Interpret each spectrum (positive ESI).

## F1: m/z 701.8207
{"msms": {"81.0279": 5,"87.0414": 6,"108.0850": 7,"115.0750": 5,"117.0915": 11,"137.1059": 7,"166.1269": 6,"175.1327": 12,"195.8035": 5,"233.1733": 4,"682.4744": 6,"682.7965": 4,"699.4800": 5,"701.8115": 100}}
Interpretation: By mass alone: 117.0915 C6H13O2+, 115.0750 C6H11O2+. tR 9.6 min.

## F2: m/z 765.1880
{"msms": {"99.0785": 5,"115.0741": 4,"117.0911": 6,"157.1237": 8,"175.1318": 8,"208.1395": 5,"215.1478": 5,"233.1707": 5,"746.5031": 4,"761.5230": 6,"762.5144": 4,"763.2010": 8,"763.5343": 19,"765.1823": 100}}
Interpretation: Tentative composition C32H38NaO20+. A better scan would help confirm this. tR 9.6 min.

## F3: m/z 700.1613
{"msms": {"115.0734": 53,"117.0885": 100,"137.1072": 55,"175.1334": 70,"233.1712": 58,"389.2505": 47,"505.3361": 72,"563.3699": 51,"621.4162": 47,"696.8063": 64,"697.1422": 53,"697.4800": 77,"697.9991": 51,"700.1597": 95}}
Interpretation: By mass alone: 137.1072 C8H13N2+. tR 9.7 min.

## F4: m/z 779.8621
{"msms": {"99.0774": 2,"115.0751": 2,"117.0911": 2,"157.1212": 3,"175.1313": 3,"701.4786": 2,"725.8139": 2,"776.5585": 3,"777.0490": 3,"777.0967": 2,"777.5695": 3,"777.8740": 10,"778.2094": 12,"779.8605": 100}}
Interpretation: By mass alone: 117.0911 C6H13O2+, 115.0751 C6H11O2+. tR 9.7 min.

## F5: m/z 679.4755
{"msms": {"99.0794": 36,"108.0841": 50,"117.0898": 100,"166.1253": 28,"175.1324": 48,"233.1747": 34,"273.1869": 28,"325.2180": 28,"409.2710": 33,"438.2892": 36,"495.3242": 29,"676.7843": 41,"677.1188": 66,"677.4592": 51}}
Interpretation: Unknown. tR 9.7 min.

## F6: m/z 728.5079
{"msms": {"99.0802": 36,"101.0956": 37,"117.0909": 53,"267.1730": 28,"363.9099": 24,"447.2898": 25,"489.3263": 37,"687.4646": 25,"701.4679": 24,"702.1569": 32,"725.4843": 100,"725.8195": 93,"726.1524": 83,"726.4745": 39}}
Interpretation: By mass alone: 117.0909 C6H13O2+, 99.0802 C6H11O+. tR 9.8 min.

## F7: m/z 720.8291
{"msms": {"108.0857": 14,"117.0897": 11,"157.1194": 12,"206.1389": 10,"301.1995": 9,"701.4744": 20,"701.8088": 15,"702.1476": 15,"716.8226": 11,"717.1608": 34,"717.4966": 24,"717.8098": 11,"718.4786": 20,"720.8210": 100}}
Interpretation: No annotation. tR 9.8 min.

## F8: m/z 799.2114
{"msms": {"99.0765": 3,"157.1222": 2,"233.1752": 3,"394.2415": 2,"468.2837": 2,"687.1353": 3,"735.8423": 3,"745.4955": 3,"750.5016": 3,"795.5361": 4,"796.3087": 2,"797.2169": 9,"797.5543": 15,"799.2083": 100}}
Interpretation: By mass alone: 157.1222 C9H17O2+. tR 9.9 min.

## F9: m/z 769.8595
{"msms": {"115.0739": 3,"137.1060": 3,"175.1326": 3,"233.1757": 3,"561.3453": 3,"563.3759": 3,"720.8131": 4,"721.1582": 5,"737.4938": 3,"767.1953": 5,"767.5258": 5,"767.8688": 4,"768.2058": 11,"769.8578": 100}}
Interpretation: Unassigned. tR 9.9 min.

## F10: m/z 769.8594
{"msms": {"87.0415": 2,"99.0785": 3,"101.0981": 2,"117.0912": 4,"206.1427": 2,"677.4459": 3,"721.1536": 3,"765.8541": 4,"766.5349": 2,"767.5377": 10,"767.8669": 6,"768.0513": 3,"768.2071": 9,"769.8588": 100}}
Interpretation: By mass alone: 117.0912 C6H13O2+. tR 9.9 min.

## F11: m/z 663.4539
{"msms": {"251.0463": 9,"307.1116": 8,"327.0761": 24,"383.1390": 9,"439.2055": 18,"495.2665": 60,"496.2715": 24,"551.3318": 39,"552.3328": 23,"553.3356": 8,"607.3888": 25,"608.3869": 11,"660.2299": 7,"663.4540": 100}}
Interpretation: Likely Tris(2,4-di-tert-butylphenyl)phosphate, CC(C)(C)c1ccc(OP(=O)(Oc2ccc(C(C)(C)C)cc2C(C)(C)C)Oc2ccc(C(C)(C)C)cc2C(C)(C)C)c(C(C)(C)C)c1 (C42H63O4P, [M+H]+). Likely class: Organic phosphoric acids and derivatives. Estimated probability 0.79. tR 10.0 min.
Annotated peaks: 251.0463 C12H12O4P+; 307.1116 C23H15O+; 327.0761 C18H16O4P+; 383.1390 C22H24O4P+; 495.2665 C30H40O4P+ (loss of C12H24); 552.3328 C34H49O4P+•; 607.3888 C38H56O4P+ (loss of C4H8); 663.4540 precursor
Chance of each structure for C42H63O4P [M+H]+: Tris(2,4-di-tert-butylphenyl)phosphate, CC(C)(C)c1ccc(OP(=O)(Oc2ccc(C(C)(C)C)cc2C(C)(C)C)Oc2ccc(C(C)(C)C)cc2C(C)(C)C)c(C(C)(C)C)c1 0.79; not listed 0.21

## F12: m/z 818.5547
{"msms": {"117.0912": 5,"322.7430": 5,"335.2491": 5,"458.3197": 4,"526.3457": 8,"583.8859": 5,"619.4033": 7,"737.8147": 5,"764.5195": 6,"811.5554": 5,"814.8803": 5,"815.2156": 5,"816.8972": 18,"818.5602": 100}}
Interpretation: Precursor loses 3 H2O to 764.5195. By mass alone: 117.0912 C6H13O2+. tR 10.1 min.

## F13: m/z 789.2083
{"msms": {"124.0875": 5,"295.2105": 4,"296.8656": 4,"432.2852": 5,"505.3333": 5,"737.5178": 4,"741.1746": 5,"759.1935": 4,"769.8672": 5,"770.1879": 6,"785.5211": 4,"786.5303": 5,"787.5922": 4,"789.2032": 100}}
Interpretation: Tentative composition C33H41O22+. tR 10.2 min.

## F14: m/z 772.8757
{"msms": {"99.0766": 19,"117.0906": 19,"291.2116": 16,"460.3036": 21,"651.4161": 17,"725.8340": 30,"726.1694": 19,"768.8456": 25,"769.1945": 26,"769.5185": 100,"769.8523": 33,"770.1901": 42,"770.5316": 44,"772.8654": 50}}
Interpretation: By mass alone: 117.0906 C6H13O2+. tR 10.3 min.

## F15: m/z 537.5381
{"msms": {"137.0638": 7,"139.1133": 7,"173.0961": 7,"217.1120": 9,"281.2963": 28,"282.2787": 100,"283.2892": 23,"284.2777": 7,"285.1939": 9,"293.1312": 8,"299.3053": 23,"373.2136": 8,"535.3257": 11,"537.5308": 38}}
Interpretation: [M+H]+ of C34H68N2O2; a weak lead is N-[2-(hexadecanoylamino)ethyl]hexadecanamide, CCCCCCCCCCCCCCCC(=O)NCCNC(=O)CCCCCCCCCCCCCCC or something close to it. A better scan would help confirm this. Estimated probability 0.55. tR 10.3 min.
Annotated peaks: 282.2787 C18H36NO+; 299.3053 C18H39N2O+; 537.5308 precursor
Chance of each structure for C34H68N2O2 [M+H]+: N-[2-(hexadecanoylamino)ethyl]hexadecanamide, CCCCCCCCCCCCCCCC(=O)NCCNC(=O)CCCCCCCCCCCCCCC 0.55; not listed 0.45

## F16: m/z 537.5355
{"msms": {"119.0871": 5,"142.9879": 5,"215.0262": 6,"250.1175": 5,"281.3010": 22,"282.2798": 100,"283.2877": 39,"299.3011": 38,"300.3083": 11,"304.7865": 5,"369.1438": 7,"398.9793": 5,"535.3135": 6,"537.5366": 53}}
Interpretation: [M+H]+ of C34H68N2O2; a weak lead is N-[2-(hexadecanoylamino)ethyl]hexadecanamide, CCCCCCCCCCCCCCCC(=O)NCCNC(=O)CCCCCCCCCCCCCCC or something close to it. Likely class: Fatty Acyls. A better scan would help confirm this. Estimated probability 0.59. tR 10.4 min.
Annotated peaks: 282.2798 C18H36NO+; 537.5366 precursor
Chance of each structure for C34H68N2O2 [M+H]+: N-[2-(hexadecanoylamino)ethyl]hexadecanamide, CCCCCCCCCCCCCCCC(=O)NCCNC(=O)CCCCCCCCCCCCCCC 0.59; not listed 0.41

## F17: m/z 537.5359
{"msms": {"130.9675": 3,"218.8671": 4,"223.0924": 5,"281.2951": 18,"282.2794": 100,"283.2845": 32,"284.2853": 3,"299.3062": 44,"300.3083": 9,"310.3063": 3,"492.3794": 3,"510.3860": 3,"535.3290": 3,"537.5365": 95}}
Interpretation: [M+H]+ of C34H68N2O2; a weak lead is N-[2-(hexadecanoylamino)ethyl]hexadecanamide, CCCCCCCCCCCCCCCC(=O)NCCNC(=O)CCCCCCCCCCCCCCC or something close to it. A better scan would help confirm this. Estimated probability 0.70. tR 10.4 min.
Annotated peaks: 281.2951 C18H37N2+; 282.2794 C18H36NO+; 299.3062 C18H39N2O+; 537.5365 precursor
Chance of each structure for C34H68N2O2 [M+H]+: N-[2-(hexadecanoylamino)ethyl]hexadecanamide, CCCCCCCCCCCCCCCC(=O)NCCNC(=O)CCCCCCCCCCCCCCC 0.70; not listed 0.30
